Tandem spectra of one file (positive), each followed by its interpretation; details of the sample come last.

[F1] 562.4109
(57.0340 | 5.0) C3H5O+
(107.0857 | 12.3) C8H11+
(109.0651 | 6.1) C7H9O+
(109.1012 | 4.9) C8H13+
(121.1015 | 5.0) C9H13+
(123.0807 | 9.3) C8H11O+
(123.1171 | 6.8) C9H15+
(125.0962 | 30.1) C8H13O+
(135.0806 | 34.0) C9H11O+
(135.1168 | 8.7) C10H15+
(139.0752 | 9.5) C8H11O2+
(147.1173 | 4.9) C11H15+
(149.0963 | 6.7) C10H13O+
(151.1122 | 15.8) C10H15O+
(153.0919 | 8.5) C9H13O2+
(159.1173 | 4.9) C12H15+
(161.0966 | 4.8) C11H13O+
(163.1120 | 100.0) C11H15O+
(164.1150 | 4.7)
(165.1276 | 7.3) C11H17O+
(175.1117 | 17.6) C12H15O+
(177.1274 | 7.1) C12H17O+
(187.1484 | 4.5) C14H19+
(203.1431 | 7.1) C14H19O+
(221.1541 | 15.2) C14H21O2+
(245.1536 | 4.7) C16H21O2+
(277.1805 | 5.5) C17H25O3+
(287.2007 | 49.8) C19H27O2+
(288.2025 | 4.1)
(317.2121 | 10.3) C20H29O3+
(335.2203 | 8.5) C20H31O4+
(345.2426 | 5.4) C22H33O3+
(363.2539 | 5.9) C22H35O4+
(375.2534 | 4.8) C23H35O4+
(447.3474 | 5.4) C28H47O4+
(469.3304 | 4.8) C30H45O4+
Result: Likely formula C33H52O6 ([M+NH4]+, ion C33H56NO6+). Retention 251 s.

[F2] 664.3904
(83.0494 | 100.0) C5H7O+
(101.0600 | 30.1) C5H9O2+
(118.0385 | 3.6)
(118.8653 | 3.6)
(157.1029 | 4.3)
(183.1024 | 34.8) C10H15O3+
(201.1129 | 7.4) C10H17O4+
(283.1526 | 5.7)
(301.1643 | 5.0) C15H25O6+
(371.1628 | 7.9)
(375.9846 | 4.3)
(557.2928 | 5.7)
(612.8431 | 4.8)
Result: Likely formula C32H54O13 ([M+NH4]+, ion C32H58NO13+). A better scan would help confirm this. Retention 256 s.

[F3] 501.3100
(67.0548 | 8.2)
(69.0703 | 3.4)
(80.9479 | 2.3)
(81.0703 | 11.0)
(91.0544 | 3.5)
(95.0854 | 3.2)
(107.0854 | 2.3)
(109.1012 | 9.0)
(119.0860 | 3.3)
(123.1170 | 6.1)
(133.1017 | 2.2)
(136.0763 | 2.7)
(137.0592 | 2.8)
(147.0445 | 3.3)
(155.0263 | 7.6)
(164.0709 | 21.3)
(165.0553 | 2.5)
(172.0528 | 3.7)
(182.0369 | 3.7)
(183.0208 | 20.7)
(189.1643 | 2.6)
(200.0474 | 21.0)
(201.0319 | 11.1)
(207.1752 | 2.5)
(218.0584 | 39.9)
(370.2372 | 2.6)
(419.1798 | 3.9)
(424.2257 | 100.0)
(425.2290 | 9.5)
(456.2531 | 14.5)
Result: Mass differences fit C2H7N to 456.2531. Low-mass fragments fit 123.1170 C9H15+, 109.1012 C8H13+, 81.0703 C6H9+, 67.0548 C5H7+. No formula scored well. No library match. Retention 258 s.

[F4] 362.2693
(57.0340 | 15.6) C3H5O+
(57.0704 | 29.7) C4H9+
(58.0658 | 16.1)
(62.9821 | 66.0)
(67.0547 | 22.4) C5H7+
(69.0702 | 20.0) C5H9+
(81.0702 | 31.0) C6H9+
(91.0546 | 27.2) C7H7+
(93.0702 | 28.9) C7H9+
(95.0491 | 16.2) C6H7O+
(95.0859 | 26.7) C7H11+
(97.1018 | 14.6) C7H13+
(102.0915 | 24.9)
(105.0700 | 22.0) C8H9+
(107.0856 | 17.7) C8H11+
(117.0699 | 62.1) C9H9+
(119.0857 | 22.2) C9H11+
(129.0694 | 15.9) C10H9+
(131.0862 | 30.6) C10H11+
(133.1014 | 20.3) C10H13+
(137.0457 | 100.0)
(143.0858 | 16.9) C11H11+
(145.1005 | 14.0) C11H13+
(149.0232 | 14.3) C8H5O3+
(157.1015 | 19.2) C12H13+
(159.1174 | 15.2) C12H15+
(179.0704 | 12.8) C10H11O3+
(240.7279 | 15.8)
(345.1786 | 16.5)
Result: The ion is C22H36NO3+. Retention 258 s.

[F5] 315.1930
(57.0704 | 16.1) C4H9+
(67.0546 | 13.0) C5H7+
(69.0703 | 12.1) C5H9+
(71.0859 | 2.7) C5H11+
(79.0546 | 7.4) C6H7+
(80.9484 | 7.1)
(81.0701 | 20.6) C6H9+
(83.0495 | 6.3) C5H7O+
(91.0545 | 5.5) C7H7+
(93.0701 | 9.4) C7H9+
(95.0857 | 18.5) C7H11+
(97.0651 | 3.2) C6H9O+
(97.1015 | 5.8) C7H13+
(102.0915 | 13.1)
(105.0699 | 3.3) C8H9+
(107.0859 | 8.2) C8H11+
(109.1014 | 16.7) C8H13+
(117.0699 | 2.6) C9H9+
(121.1015 | 16.2) C9H13+
(123.1172 | 12.7) C9H15+
(127.1121 | 3.5) C8H15O+
(131.0857 | 6.6) C10H11+
(133.0652 | 3.1) C9H9O+
(135.1175 | 7.5) C10H15+
(137.0964 | 2.7) C9H13O+
(139.1118 | 12.2) C9H15O+
(145.1018 | 3.1) C11H13+
(149.0600 | 3.4) C9H9O2+
(149.1331 | 5.5) C11H17+
(203.1286 | 9.1)
(243.2130 | 2.5)
(261.2227 | 3.6)
(279.2318 | 28.9)
(280.2364 | 3.0)
(297.2434 | 3.6)
(315.1941 | 100.0) precursor
Result: Tentative composition C18H28NaO3+. Retention 259 s.

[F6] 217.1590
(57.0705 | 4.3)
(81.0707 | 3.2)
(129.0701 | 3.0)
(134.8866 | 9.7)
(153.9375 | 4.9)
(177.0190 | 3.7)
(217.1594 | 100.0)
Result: Likely formula C15H20O ([M+H]+, ion C15H21O+). Retention 260 s.

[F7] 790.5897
(57.0340 | 13.4) C3H5O+
(59.0497 | 100.0) C3H7O+
(99.0806 | 2.9)
(101.0962 | 2.9)
(115.0755 | 10.3) C6H11O2+
(117.0912 | 36.2) C6H13O2+
(175.1331 | 14.2) C9H19O3+
(233.1749 | 4.8) C12H25O4+
(447.3452 | 4.2)
Result: Likely CC(O)COC(C)COC(C)COC(C)COC(C)COC(C)COC(C)COC(C)COC(C)COC(C)COC(C)COC(C)COC(C)CO (C39H80O14, [M+NH4]+). Retention 260 s.
Chance of each structure for C39H80O14 [M+NH4]+: CC(O)COC(C)COC(C)COC(C)COC(C)COC(C)COC(C)COC(C)COC(C)COC(C)COC(C)COC(C)COC(C)CO 0.77; not listed 0.23

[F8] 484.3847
(53.0633 | 3.0)
(57.0704 | 19.0) C4H9+
(64.8884 | 3.4)
(69.0702 | 3.9)
(71.0860 | 20.5) C5H11+
(73.0651 | 4.2) C4H9O+
(80.9482 | 7.5)
(85.1014 | 28.4) C6H13+
(87.0446 | 5.9) C4H7O2+
(89.0599 | 100.0) C4H9O2+
(104.1069 | 4.8)
(109.1014 | 4.7) C8H13+
(133.0863 | 58.9) C6H13O3+
(176.9517 | 4.5)
(177.1128 | 7.8) C8H17O4+
(178.1225 | 5.1) C11H16NO+
(229.2154 | 5.2) C14H29O2+
(256.0397 | 4.2)
(350.7492 | 4.5)
(408.0176 | 4.3)
(447.3480 | 6.9)
(467.3590 | 17.1) C24H51O8+
Result: [M+NH4]+ of C24H50O8; a weak lead is CCCCCCCCCCOCCOCCOCCOCCOCCOCCOCCO or something close to it. Class: Organooxygen compounds. Retention 263 s.
Chance of each structure for C24H50O8 [M+NH4]+: CCCCCCCCCCOCCOCCOCCOCCOCCOCCOCCO 0.65; not listed 0.35

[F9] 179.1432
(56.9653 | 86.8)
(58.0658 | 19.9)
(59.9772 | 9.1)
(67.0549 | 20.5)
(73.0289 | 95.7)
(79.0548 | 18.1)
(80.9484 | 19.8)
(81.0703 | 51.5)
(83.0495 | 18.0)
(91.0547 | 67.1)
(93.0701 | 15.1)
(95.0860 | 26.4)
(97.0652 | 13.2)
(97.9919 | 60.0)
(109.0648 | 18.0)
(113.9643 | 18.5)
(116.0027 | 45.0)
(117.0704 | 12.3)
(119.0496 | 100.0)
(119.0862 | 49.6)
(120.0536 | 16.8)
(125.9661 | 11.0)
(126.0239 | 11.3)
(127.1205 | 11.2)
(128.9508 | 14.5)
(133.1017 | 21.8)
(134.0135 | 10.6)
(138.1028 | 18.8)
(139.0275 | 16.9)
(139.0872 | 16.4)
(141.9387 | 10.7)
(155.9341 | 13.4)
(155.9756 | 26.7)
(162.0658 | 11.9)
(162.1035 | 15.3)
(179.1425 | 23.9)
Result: The ion is C12H19O+. Retention 270 s.

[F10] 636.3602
(55.0548 | 9.1) C4H7+
(69.0339 | 17.0) C4H5O+
(83.0494 | 100.0) C5H7O+
(84.0526 | 2.1)
(97.0651 | 2.5)
(101.0599 | 33.0) C5H9O2+
(115.0755 | 18.0) C6H11O2+
(169.0862 | 10.6) C9H13O3+
(183.1020 | 16.5) C10H15O3+
(187.0973 | 3.1)
(201.1129 | 4.5) C10H17O4+
(215.1281 | 2.4)
(287.1489 | 2.2)
Result: Likely formula C30H50O13 ([M+NH4]+, ion C30H54NO13+). Retention 272 s.

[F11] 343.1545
(67.0547 | 3.4)
(69.0705 | 3.9)
(79.0547 | 5.4) C6H7+
(81.0701 | 14.1) C6H9+
(91.0546 | 7.2) C7H7+
(93.0702 | 5.3) C7H9+
(95.0495 | 2.0)
(95.0858 | 3.5)
(105.0337 | 61.3) C7H5O+
(106.0373 | 3.2)
(107.0858 | 3.7)
(109.0651 | 7.6) C7H9O+
(109.1016 | 3.9)
(119.0860 | 5.0) C9H11+
(131.0859 | 3.5)
(133.1014 | 2.1)
(163.0758 | 100.0) C10H11O2+
(164.0796 | 5.6)
(325.2139 | 5.9)
Result: Tentatively Di(propylene glycol) dibenzoate, CC(COCC(C)OC(=O)c1ccccc1)OC(=O)c1ccccc1 (C20H22O5, [M+H]+). Class: Benzene and substituted derivatives. Retention 274 s.
Chance of each structure for C20H22O5 [M+H]+: Di(propylene glycol) dibenzoate, CC(COCC(C)OC(=O)c1ccccc1)OC(=O)c1ccccc1 0.58; 2-(2-benzoyloxypropoxy)propyl benzoate, CC(COC(=O)c1ccccc1)OCC(C)OC(=O)c1ccccc1 0.11; 3-(3-benzoyloxypropoxy)propyl benzoate, O=C(OCCCOCCCOC(=O)c1ccccc1)c1ccccc1 0.10; 2-(1-benzoyloxypropan-2-yloxy)propyl benzoate, CC(COC(=O)c1ccccc1)OC(C)COC(=O)c1ccccc1 0.09; not listed 0.12

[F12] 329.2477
(55.0549 | 7.0) C4H7+
(67.0547 | 25.2) C5H7+
(69.0703 | 18.0) C5H9+
(79.0546 | 17.8) C6H7+
(80.9484 | 15.6)
(81.0702 | 35.3) C6H9+
(82.9452 | 15.9)
(83.0857 | 13.0) C6H11+
(89.0600 | 6.3)
(91.0543 | 32.8) C7H7+
(93.0701 | 27.0) C7H9+
(95.0856 | 26.2) C7H11+
(97.1014 | 15.2) C7H13+
(100.0761 | 5.8)
(105.0701 | 23.0) C8H9+
(107.0858 | 20.4) C8H11+
(109.1014 | 18.5) C8H13+
(117.0703 | 47.4) C9H9+
(119.0856 | 29.8) C9H11+
(121.1016 | 17.1) C9H13+
(123.1169 | 5.8) C9H15+
(131.0860 | 45.9) C10H11+
(133.1015 | 22.9) C10H13+
(135.1173 | 18.6) C10H15+
(145.1012 | 29.4) C11H13+
(147.1172 | 8.0) C11H15+
(157.1017 | 5.6) C12H13+
(159.1168 | 28.3) C12H15+
(161.1328 | 7.8) C12H17+
(171.1172 | 6.0) C13H15+
(173.1325 | 33.9) C13H17+
(175.1488 | 5.5) C13H19+
(187.1490 | 13.4) C14H19+
(201.1644 | 6.2) C15H21+
(287.0547 | 7.3)
(329.2484 | 100.0) precursor
Result: Probably FA 22:5;O, C22H34O3, as [M+H-H2O]+. Retention 276 s.

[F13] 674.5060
(57.0704 | 24.0) C4H9+
(71.0859 | 20.3) C5H11+
(73.0652 | 4.7) C4H9O+
(80.9483 | 8.2)
(85.1013 | 17.6) C6H13+
(87.0442 | 12.1) C4H7O2+
(89.0599 | 100.0) C4H9O2+
(97.1019 | 2.3)
(117.0912 | 8.5) C6H13O2+
(133.0862 | 50.1) C6H13O3+
(155.1802 | 2.7)
(177.1124 | 18.2) C8H17O4+
(210.1498 | 2.2)
(221.1384 | 2.1)
(447.3488 | 2.7)
(538.7916 | 2.3)
Result: [M+NH4]+ of C33H68O12; a weak lead is CCCCCCCCCCCOCCOCCOCCOCCOCCOCCOCCOCCOCCOCCOCCO or something close to it. Class: Organooxygen compounds. Retention 276 s.
Chance of each structure for C33H68O12 [M+NH4]+: CCCCCCCCCCCOCCOCCOCCOCCOCCOCCOCCOCCOCCOCCOCCO 0.66; not listed 0.34

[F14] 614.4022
(85.0288 | 3.2)
(100.1122 | 22.5) C6H14N+
(126.0552 | 2.6)
(126.0915 | 12.6) C7H12NO+
(136.0759 | 6.1) C8H10NO+
(151.0756 | 2.8)
(154.0864 | 3.7)
(168.1022 | 13.6) C9H14NO2+
(178.1230 | 3.7)
(182.1543 | 4.1) C11H20NO+
(186.1124 | 3.4)
(200.1288 | 5.9) C10H18NO3+
(200.1645 | 2.7)
(206.1181 | 10.7) C12H16NO2+
(210.1493 | 100.0) C12H20NO2+
(211.1525 | 5.5)
(224.1288 | 2.3)
(228.1599 | 6.3) C12H22NO3+
(238.1440 | 2.2)
(256.1545 | 7.9) C13H22NO4+
(288.1809 | 4.4) C14H26NO5+
(582.3762 | 6.6) C30H52N3O8+
(614.4034 | 3.0) precursor
Result: Tentative composition C31H56N3O9+. Retention 278 s.

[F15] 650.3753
(55.0548 | 8.7) C4H7+
(83.0494 | 100.0) C5H7O+
(84.0526 | 2.3)
(101.0599 | 28.2) C5H9O2+
(115.0755 | 19.6) C6H11O2+
(183.1019 | 24.9) C10H15O3+
(201.1123 | 6.7) C10H17O4+
(215.1281 | 3.8)
(283.1536 | 2.3)
(301.1646 | 3.4)
(447.3450 | 2.0)
Result: Likely formula C31H52O13 ([M+NH4]+, ion C31H56NO13+). Class: Carboxylic acids and derivatives. Retention 282 s.
Chance of each structure for C31H52O13 [M+NH4]+: COC(=O)C(OC(=O)C(OC(=O)C(OC(=O)C(OC(=O)C(OC(=O)C(O)C(C)C)C(C)C)C(C)C)C(C)C)C(C)C)C(C)C 0.10; not listed 0.90

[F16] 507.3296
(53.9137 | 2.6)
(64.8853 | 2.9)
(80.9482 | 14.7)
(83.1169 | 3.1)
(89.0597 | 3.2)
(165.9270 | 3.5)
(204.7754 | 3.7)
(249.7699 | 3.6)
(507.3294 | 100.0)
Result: The ion is C27H48NaO7+. A better scan would help confirm this. Retention 288 s.

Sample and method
Source given for the study: environmental samples
Mass spectrometer: Q Exactive
Study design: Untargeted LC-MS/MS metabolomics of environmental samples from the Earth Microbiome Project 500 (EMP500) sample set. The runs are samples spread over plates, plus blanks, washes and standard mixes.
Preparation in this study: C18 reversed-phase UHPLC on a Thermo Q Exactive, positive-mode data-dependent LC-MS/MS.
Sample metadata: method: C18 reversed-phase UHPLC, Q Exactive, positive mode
Project: EMP 500 Metabolomics
